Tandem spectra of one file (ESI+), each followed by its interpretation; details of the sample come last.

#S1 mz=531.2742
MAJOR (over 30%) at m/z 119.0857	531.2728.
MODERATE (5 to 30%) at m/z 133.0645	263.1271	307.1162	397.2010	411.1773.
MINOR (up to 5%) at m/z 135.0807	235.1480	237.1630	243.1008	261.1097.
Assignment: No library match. Tentative formulas, best first: C33H39O6+, score 0.27; C28H44NaO6S+, score 0.14; C30H43O6S+, score 0.08. Small ions: 119.0857 C9H11+. RT 2.7 min.

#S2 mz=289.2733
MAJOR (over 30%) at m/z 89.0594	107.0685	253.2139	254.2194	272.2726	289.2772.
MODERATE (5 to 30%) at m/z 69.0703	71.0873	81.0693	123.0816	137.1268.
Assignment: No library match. No formula scored well. Small ions: 89.0594 C4H9O2+, 81.0693 C6H9+, 69.0703 C5H9+. RT 2.4 min.

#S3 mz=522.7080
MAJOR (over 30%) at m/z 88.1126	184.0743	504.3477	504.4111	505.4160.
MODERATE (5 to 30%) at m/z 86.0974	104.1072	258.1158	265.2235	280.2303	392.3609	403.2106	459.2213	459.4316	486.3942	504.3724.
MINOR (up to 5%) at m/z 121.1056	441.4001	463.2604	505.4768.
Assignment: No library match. No formula scored well. Small ions: 104.1072 C5H14NO+, 88.1126 C5H14N+, 86.0974 C5H12N+. RT 2.6 min.

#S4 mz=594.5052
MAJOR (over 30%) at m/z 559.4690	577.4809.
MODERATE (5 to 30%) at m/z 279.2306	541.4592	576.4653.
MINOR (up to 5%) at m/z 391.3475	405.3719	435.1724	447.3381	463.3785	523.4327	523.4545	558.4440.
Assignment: Likely formula C36H64O5 ([M+NH4]+, ion C36H68NO5+). Estimated probability 0.85. RT 2.6 min.
Annotated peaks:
577.4809 = C36H65O5+ loss of NH3
559.4690 = C36H63O4+ loss of H2O + NH3
541.4592 = C36H61O3+ loss of 2 H2O + NH3
279.2306 = C18H31O2+

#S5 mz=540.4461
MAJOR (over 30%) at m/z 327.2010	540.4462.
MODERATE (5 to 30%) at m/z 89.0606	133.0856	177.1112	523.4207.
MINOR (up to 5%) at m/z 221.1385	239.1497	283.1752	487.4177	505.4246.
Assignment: Likely formula C28H58O8 ([M+NH4]+, ion C28H62NO8+). Estimated probability 0.87. RT 2.5 min.
Candidates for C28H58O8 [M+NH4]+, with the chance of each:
CCCCCCCCCCCCCCOCCOCCOCCOCCOCCOCCOCCO 0.26
CCCCCCCCCCCCC(C)OCCOCCOCCOCCOCCOCCOCCO (in silico) 0.06
none of these 0.68
Annotated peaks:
540.4462 = C28H62NO8+ precursor
523.4207 = C28H59O8+ loss of NH3
327.2010 = C14H31O8+
283.1752 = C12H27O7+

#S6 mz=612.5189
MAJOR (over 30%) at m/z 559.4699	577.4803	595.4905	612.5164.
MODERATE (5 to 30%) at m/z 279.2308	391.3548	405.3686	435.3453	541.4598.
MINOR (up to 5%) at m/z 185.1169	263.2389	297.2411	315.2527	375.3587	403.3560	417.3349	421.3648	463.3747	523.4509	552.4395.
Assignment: Likely formula C36H66O6 ([M+NH4]+, ion C36H70NO6+). Estimated probability 0.86. RT 2.3 min.
Annotated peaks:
612.5164 = C36H70NO6+ precursor
595.4905 = C36H67O6+ loss of NH3
577.4803 = C36H65O5+ loss of H2O + NH3
559.4699 = C36H63O4+ loss of 2 H2O + NH3
541.4598 = C36H61O3+ loss of H9NO3
391.3548 = C26H47O2+
315.2527 = C18H35O4+
297.2411 = C18H33O3+
279.2308 = C18H31O2+

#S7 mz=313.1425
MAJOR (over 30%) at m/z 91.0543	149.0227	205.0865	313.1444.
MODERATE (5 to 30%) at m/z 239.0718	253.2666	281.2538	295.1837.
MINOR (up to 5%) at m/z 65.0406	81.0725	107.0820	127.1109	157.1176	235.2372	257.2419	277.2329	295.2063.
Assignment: [M+H]+ of C19H20O4; probably Benzyl butyl phthalate, CCCCOC(=O)c1ccccc1C(=O)OCc1ccccc1 or a near isomer. This scan alone may not settle the call. Estimated probability 0.74. RT 2.4 min.
Candidates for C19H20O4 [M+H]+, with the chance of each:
Benzyl butyl phthalate, CCCCOC(=O)c1ccccc1C(=O)OCc1ccccc1 0.74
none of these 0.26
Annotated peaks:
313.1444 = C19H21O4+ precursor
205.0865 = C12H13O3+
149.0227 = C8H5O3+
91.0543 = C7H7+

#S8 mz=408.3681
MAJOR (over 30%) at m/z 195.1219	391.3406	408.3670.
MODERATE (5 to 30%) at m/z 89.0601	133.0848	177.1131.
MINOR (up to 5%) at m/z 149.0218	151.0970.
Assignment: Tentatively 2-[2-[2-(2-tetradecoxyethoxy)ethoxy]ethoxy]ethanol, CCCCCCCCCCCCCCOCCOCCOCCOCCO or a related isomer (C22H46O5, [M+NH4]+). Likely class: Organooxygen compounds. Estimated probability 0.51. RT 2.6 min.
Candidates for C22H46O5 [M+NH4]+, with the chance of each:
2-[2-[2-(2-tetradecoxyethoxy)ethoxy]ethoxy]ethanol, CCCCCCCCCCCCCCOCCOCCOCCOCCO 0.51
none of these 0.49
Annotated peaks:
408.3670 = C22H50NO5+ precursor
391.3406 = C22H47O5+ loss of NH3
195.1219 = C8H19O5+

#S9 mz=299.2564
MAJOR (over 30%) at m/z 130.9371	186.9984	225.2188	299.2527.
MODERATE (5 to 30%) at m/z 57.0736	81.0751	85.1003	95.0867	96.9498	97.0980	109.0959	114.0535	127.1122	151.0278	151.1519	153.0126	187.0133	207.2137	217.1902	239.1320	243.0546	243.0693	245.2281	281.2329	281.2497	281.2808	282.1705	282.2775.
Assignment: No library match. No formula scored well. Small ions: 127.1122 C8H15O+, 85.1003 C6H13+. RT 2.4 min.

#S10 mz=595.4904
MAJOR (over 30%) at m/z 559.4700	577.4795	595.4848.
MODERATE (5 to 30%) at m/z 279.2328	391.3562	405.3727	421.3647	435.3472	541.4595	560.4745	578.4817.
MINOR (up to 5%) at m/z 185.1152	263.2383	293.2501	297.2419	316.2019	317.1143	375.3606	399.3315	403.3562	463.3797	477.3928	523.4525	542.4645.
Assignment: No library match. No formula scored well. Neutral losses: H2O to 577.4795, 2 H2O to 559.4700. RT 2.5 min.

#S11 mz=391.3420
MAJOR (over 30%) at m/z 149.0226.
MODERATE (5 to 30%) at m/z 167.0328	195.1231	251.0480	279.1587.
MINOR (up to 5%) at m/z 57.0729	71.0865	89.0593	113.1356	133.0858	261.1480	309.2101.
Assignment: Ion formula probably C22H47O5+. The call may need more than this one scan. RT 2.7 min.

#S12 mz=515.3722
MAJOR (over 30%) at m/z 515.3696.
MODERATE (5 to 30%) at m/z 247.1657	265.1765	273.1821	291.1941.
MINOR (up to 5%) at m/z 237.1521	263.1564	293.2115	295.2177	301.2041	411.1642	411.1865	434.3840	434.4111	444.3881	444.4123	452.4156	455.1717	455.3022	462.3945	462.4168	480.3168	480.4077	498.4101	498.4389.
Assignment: Ion formula probably C30H52NaO5+. This scan alone may not settle the call. Estimated probability 0.71. RT 2.3 min.
Annotated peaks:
515.3696 = C30H52NaO5+ precursor
293.2115 = C18H29O3+
273.1821 = C16H26NaO2+
265.1765 = C14H26NaO3+
247.1657 = C14H24NaO2+

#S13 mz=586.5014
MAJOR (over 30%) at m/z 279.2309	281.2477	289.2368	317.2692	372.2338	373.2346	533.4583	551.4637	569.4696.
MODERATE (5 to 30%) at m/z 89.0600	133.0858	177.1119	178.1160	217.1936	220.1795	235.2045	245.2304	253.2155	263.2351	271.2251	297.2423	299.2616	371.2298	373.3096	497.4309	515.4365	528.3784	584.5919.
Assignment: Ion formula probably C34H68NO6+. Estimated probability 0.54. RT 2.4 min.
Annotated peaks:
551.4637 = C34H63O5+ loss of H2O + NH3
533.4583 = C34H61O4+ loss of 2 H2O + NH3
497.4309 = C34H57O2+ loss of H11NO4
317.2692 = C18H37O4+
299.2616 = C21H33N+•
297.2423 = C18H33O3+
289.2368 = C16H33O4+
281.2477 = C18H33O2+
279.2309 = C18H31O2+
271.2251 = C16H31O3+
263.2351 = C18H31O+
253.2155 = C16H29O2+
235.2045 = C16H27O+
217.1936 = C16H25+

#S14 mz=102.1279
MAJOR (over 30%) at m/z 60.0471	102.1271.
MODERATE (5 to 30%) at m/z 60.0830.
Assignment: Ion formula probably C6H16N+. Much of the strong signal is not assigned to this ion. RT 2.4 min.

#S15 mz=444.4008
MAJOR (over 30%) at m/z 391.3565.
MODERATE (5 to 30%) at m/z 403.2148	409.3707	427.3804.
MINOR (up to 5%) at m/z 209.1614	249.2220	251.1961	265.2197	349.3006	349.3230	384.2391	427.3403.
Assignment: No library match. Tentative formulas, best first: C26H54NO4+, score 0.21. RT 2.4 min.

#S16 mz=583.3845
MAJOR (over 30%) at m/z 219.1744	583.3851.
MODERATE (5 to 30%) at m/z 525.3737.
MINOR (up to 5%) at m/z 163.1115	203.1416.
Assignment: Ion formula probably C33H51N4O5+. Estimated probability 0.57. RT 2.5 min.
Candidates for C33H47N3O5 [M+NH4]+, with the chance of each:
CC(C)(C)c1cc(Cn2c(=O)[nH]c(=O)n(Cc3cc(C(C)(C)C)c(O)c(C(C)(C)C)c3)c2=O)cc(C(C)(C)C)c1O 0.46
none of these 0.54
Annotated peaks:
583.3851 = C33H51N4O5+ precursor
219.1744 = C15H23O+

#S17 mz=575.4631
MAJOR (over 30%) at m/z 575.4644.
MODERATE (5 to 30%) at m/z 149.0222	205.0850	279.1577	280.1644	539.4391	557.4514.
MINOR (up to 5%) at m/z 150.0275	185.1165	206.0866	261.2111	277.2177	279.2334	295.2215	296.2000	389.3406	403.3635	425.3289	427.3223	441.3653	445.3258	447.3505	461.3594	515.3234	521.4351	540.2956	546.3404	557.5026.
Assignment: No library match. Tentative formulas, best first: C34H64NaO5+, score 0.20. Neutral losses: H2O to 557.4514. RT 2.4 min.

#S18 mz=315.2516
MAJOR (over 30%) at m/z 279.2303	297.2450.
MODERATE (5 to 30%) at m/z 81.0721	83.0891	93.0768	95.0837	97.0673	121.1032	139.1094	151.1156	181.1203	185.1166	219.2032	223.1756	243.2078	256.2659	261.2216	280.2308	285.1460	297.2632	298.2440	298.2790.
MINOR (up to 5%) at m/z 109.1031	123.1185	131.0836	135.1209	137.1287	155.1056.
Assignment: Composition C18H35O4+; not identified further. This scan alone may not settle the call. Estimated probability 0.93. RT 2.5 min.
Candidates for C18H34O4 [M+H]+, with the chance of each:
Dibutyl sebacate, CCCCOC(=O)CCCCCCCCC(=O)OCCCC 0.23
none of these 0.77
Annotated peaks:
279.2303 = C18H31O2+ loss of 2 H2O
261.2216 = C18H29O+ loss of 3 H2O
185.1166 = C10H17O3+
155.1056 = C9H15O2+

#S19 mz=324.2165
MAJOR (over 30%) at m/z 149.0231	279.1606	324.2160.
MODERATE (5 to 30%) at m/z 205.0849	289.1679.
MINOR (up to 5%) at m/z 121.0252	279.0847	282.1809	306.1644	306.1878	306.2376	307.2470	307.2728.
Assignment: Composition C18H30NO4+; not identified further. This scan alone may not settle the call. Estimated probability 0.96. RT 2.4 min.
Annotated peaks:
324.2160 = C18H30NO4+ precursor
279.1606 = C16H23O4+ loss of C2H7N
149.0231 = C8H5O3+

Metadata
Sample origin: Homo sapiens
Study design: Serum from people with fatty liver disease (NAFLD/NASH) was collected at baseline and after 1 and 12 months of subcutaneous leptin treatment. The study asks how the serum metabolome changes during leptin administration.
Method: positive mode QTOF
Treatment: subcutaneous leptin
Clinical group: fatty liver disease (NAFLD)
Material: serum
Time: 12 months
Study: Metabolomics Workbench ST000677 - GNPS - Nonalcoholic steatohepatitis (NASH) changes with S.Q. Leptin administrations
Keywords: Metabolomics Workbench, ST000677, MS analysis
